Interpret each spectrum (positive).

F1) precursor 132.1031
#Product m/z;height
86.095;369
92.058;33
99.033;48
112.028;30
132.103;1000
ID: Ion formula C6H14NO2+; adduct and structure open. Retention time: 214 s.

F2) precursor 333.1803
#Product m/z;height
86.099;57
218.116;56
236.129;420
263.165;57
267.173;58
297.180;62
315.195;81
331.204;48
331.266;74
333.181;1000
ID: Tentative composition C16H26N2NaO4+. This scan alone may not settle the call. Retention time: 215 s.

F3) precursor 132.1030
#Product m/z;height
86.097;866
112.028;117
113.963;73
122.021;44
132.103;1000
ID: Neutral losses: CH2O2 to 86.097. [M+H]+ of C6H13NO2; a weak lead is Leucine, CC(C)CC(N)C(=O)O or something close to it. Class: Carboxylic acids and derivatives. Retention time: 216 s.
Chance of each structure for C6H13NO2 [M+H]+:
- Leucine, CC(C)CC(N)C(=O)O (0.64)
- Isoleucine, CCC(C)C(N)C(=O)O (0.06)
- something else (0.30)

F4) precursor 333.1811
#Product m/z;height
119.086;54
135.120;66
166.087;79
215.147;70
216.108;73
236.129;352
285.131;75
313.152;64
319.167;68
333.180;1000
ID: Tentative composition C16H26N2NaO4+. This scan alone may not settle the call. Retention time: 216 s.

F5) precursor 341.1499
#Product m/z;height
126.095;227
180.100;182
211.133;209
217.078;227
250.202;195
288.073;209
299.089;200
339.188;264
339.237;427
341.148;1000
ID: Ion formula C17H22N2NaO4+; adduct and structure open. This ion alone may not settle the call. Much of the strong signal is not assigned to this ion. Retention time: 218 s.

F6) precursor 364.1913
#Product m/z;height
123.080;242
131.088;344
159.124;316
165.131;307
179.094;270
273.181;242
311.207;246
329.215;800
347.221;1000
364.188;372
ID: Tentative composition C18H26N3O5+. This scan alone may not settle the call. Retention time: 220 s.

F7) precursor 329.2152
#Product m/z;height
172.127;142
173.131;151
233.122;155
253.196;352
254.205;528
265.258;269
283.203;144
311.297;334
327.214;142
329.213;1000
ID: Tentative composition C21H29O3+. This scan alone may not settle the call. Retention time: 220 s.

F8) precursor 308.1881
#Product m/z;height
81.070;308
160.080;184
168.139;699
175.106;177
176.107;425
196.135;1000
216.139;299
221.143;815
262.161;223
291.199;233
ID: Tentative composition C17H26NO4+. This scan alone may not settle the call. Retention time: 220 s.

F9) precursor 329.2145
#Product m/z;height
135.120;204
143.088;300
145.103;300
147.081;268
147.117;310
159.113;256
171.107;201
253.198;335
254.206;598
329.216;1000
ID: Main product ions: 253.198 C19H25+, 147.117 C11H15+, 145.103 C11H13+, 143.088 C11H11+. Tentative composition C21H29O3+. Retention time: 222 s.

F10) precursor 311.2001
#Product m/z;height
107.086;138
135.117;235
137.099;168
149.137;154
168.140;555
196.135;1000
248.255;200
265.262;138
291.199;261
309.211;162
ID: Ion C16H27N2O4+, likely [M+H]+ of C16H26N2O4; structure open. This scan alone may not settle the call. Retention time: 223 s.

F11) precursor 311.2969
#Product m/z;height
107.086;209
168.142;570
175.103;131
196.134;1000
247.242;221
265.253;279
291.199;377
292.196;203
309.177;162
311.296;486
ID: Neutral losses: C2H6O to 265.253. Tentative composition C20H39O2+. This scan alone may not settle the call. Much of the strong signal is not assigned to this ion. Retention time: 223 s.

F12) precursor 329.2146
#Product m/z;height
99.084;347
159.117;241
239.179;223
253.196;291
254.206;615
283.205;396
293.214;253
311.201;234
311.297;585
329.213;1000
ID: Fragments: 283.205 C20H27O+, 253.196 C19H25+. Tentative composition C21H29O3+. Retention time: 224 s.

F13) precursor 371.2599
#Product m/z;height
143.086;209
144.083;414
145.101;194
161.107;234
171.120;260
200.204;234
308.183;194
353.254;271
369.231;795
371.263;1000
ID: Ion formula C24H35O3+; adduct and structure open. This scan alone may not settle the call. Much of the strong signal is not assigned to this ion. Retention time: 225 s.

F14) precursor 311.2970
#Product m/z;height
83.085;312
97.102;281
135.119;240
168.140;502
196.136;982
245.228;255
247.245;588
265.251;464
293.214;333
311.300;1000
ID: Tentative composition C20H39O2+. This scan alone may not settle the call. Much of the strong signal is not assigned to this ion. Retention time: 225 s.

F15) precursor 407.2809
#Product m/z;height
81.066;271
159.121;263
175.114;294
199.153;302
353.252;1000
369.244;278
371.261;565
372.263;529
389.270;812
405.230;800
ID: Neutral losses: H2O to 389.270, 2 H2O to 371.261, 3 H2O to 353.252. Assigned ions: 389.270 C24H37O4+, 353.252 C24H33O2+. Ion formula C24H39O5+; adduct and structure open. Retention time: 227 s.

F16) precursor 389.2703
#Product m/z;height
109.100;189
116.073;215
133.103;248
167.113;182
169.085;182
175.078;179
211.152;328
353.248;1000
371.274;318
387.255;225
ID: Neutral losses: 2 H2O to 353.248. Main product ions: 353.248 C24H33O2+, 211.152 C16H19+, 133.103 C10H13+, 109.100 C8H13+. Tentative composition C24H37O4+. Retention time: 227 s.

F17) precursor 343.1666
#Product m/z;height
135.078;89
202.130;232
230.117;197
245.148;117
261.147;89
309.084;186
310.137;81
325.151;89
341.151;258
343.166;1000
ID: Tentative composition C17H24N2NaO4+. This ion alone may not settle the call. Retention time: 228 s.

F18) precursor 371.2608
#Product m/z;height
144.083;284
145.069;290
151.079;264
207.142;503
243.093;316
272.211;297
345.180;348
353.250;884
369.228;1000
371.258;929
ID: Neutral losses: H2O to 353.250. Ion formula C24H35O3+; adduct and structure open. This scan alone may not settle the call. Much of the strong signal is not assigned to this ion. Retention time: 228 s.

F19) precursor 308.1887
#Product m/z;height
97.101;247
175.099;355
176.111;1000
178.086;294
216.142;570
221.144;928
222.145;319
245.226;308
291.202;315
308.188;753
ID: Tentative composition C17H26NO4+. This scan alone may not settle the call. Much of the strong signal is not assigned to this ion. Retention time: 229 s.

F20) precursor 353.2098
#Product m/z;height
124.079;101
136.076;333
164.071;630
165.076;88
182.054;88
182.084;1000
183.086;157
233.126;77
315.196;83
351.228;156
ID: Tentative composition C18H29N2O5+. This scan alone may not settle the call. Retention time: 229 s.

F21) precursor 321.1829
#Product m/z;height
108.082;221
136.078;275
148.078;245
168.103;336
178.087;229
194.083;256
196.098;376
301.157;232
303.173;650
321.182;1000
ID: Neutral losses: H2O to 303.173. Peaks explained: 303.173 C17H23N2O3+, 196.098 C10H14NO3+, 194.083 C10H12NO3+, 168.103 C9H14NO2+, 148.078 C9H10NO+, 136.078 C8H10NO+. Ion C17H25N2O4+, likely [M+H]+ of C17H24N2O4; structure open. Retention time: 230 s.

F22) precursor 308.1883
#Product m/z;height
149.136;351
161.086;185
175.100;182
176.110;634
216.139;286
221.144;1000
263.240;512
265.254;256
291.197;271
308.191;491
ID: Tentative composition C17H26NO4+. This scan alone may not settle the call. Retention time: 230 s.

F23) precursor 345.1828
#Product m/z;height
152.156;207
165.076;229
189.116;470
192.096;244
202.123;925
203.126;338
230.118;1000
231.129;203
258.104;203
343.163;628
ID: Tentative composition C19H25N2O4+. This scan alone may not settle the call. Retention time: 230 s.
Chance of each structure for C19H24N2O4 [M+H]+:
- CC(C)C(NC(=O)C=Cc1ccccc1)C(=O)N1CCCC1C(=O)O (0.12)
- O=C(O)C1CCCN1C(=O)C1CCCN1C(=O)CCc1ccccc1 (in silico) (0.05)
- something else (0.83)

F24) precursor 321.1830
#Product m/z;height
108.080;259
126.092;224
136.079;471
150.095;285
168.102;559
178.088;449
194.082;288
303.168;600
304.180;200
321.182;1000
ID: Ion C17H25N2O4+, likely [M+H]+ of C17H24N2O4; structure open. This scan alone may not settle the call. Retention time: 231 s.

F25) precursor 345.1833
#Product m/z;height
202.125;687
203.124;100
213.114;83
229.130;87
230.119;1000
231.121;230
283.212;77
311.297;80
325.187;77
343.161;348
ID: Ion C19H25N2O4+, likely [M+H]+ of C19H24N2O4; structure open. Retention time: 231 s.

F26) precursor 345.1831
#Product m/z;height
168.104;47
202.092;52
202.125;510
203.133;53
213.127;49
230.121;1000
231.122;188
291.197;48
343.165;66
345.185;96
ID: Tentative composition C19H25N2O4+. Retention time: 232 s.
Chance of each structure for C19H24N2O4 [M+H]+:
- CC(C)C(NC(=O)C=Cc1ccccc1)C(=O)N1CCCC1C(=O)O (0.16)
- O=C(O)C1CCCN1C(=O)C1CCCN1C(=O)CCc1ccccc1 (in silico) (0.07)
- something else (0.77)

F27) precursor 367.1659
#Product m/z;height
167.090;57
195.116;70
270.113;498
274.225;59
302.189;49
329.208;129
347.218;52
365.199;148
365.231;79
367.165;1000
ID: Ion C19H24N2NaO4+, likely [M+Na]+ of C19H24N2O4; structure open. This scan alone may not settle the call. Retention time: 233 s.

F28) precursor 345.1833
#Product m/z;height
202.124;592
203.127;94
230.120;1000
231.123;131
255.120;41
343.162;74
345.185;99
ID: Fragment formulas: 230.120 C14H16NO2+, 202.124 C13H16NO+. Ion C19H25N2O4+, likely [M+H]+ of C19H24N2O4; structure open. Retention time: 233 s.
Chance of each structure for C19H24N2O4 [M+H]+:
- CC(C)C(NC(=O)C=Cc1ccccc1)C(=O)N1CCCC1C(=O)O (0.16)
- O=C(O)C1CCCN1C(=O)C1CCCN1C(=O)CCc1ccccc1 (in silico) (0.07)
- something else (0.77)

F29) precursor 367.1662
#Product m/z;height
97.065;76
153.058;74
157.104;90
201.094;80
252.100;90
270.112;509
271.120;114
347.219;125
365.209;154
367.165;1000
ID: Ion C19H24N2NaO4+, likely [M+Na]+ of C19H24N2O4; structure open. This scan alone may not settle the call. Retention time: 233 s.

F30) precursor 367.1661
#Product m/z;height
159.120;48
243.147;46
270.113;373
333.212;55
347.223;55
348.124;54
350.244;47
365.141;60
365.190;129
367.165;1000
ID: Tentative composition C19H24N2NaO4+. This scan alone may not settle the call. Retention time: 234 s.

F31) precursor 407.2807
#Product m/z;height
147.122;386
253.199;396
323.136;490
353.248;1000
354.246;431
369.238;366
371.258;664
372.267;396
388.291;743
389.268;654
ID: Neutral losses: H2O to 389.268, 2 H2O to 371.258, 3 H2O to 353.248. Assigned ions: 389.268 C24H37O4+, 371.258 C24H35O3+, 353.248 C24H33O2+. Tentative composition C24H39O5+. Retention time: 235 s.

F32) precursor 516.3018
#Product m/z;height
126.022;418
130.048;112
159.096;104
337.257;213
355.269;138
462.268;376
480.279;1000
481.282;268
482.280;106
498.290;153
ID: Neutral losses: H2O to 498.290, 2 H2O to 480.279, 3 H2O to 462.268. Fragment formulas: 498.290 C26H44NO6S+, 480.279 C26H42NO5S+, 462.268 C26H40NO4S+, 126.022 C2H8NO3S+. Tentatively taurohyocholic acid, CC(CCC(=O)NCCS(=O)(=O)O)C1CCC2C3C(O)C(O)C4CC(O)CCC4(C)C3CCC12C (C26H45NO7S, [M+H]+). Class: Steroids and steroid derivatives. Retention time: 235 s.
Chance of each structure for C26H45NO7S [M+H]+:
- taurohyocholic acid, CC(CCC(=O)NCCS(=O)(=O)O)C1CCC2C3C(O)C(O)C4CC(O)CCC4(C)C3CCC12C (0.54)
- CC(CCC(=O)NCCS(=O)(=O)O)C1CCC2C3CC(O)C4CC(O)CCC4(C)C3CC(O)C12C (0.07)
- CC(CCC(=O)NCCS(=O)(=O)O)C1CCC2C3(O)CCC4CC(O)CCC4(C)C3CC(O)C12C (0.05)
- something else (0.34)

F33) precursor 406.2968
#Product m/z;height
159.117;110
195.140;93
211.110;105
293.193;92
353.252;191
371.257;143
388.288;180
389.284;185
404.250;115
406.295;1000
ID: Neutral losses: H2O to 388.288, H2O + NH3 to 371.257. Peaks explained: 388.288 C24H38NO3+, 353.252 C24H33O2+. Tentative composition C24H40NO4+. Retention time: 236 s.
Chance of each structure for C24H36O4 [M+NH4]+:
- 3,12-Diketocholanic acid, CC(CCC(=O)O)C1CCC2C3CCC4CC(=O)CCC4(C)C3CC(=O)C12C (0.07)
- 3,7-Diketocholanic acid, CC(CCC(=O)O)C1CCC2C3C(=O)CC4CC(=O)CCC4(C)C3CCC12C (0.04)
- C=C1C(=O)OCC1C1CCC2(O)C3CCC4CC(O)CCC4(C)C3CCC12C (0.04)
- something else (0.85)

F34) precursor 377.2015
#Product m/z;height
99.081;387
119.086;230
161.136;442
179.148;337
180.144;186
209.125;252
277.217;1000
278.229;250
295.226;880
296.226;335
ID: No formula scored well. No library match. Retention time: 236 s.

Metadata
Sample origin: Mus musculus
MS platform: maXis
Preparation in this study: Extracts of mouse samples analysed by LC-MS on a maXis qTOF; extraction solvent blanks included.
Run details: genotype: Cd8a knockout; model: MUP-uPA
Data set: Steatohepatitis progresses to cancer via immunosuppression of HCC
Tags: HCC, NAFLD, NASH
Repository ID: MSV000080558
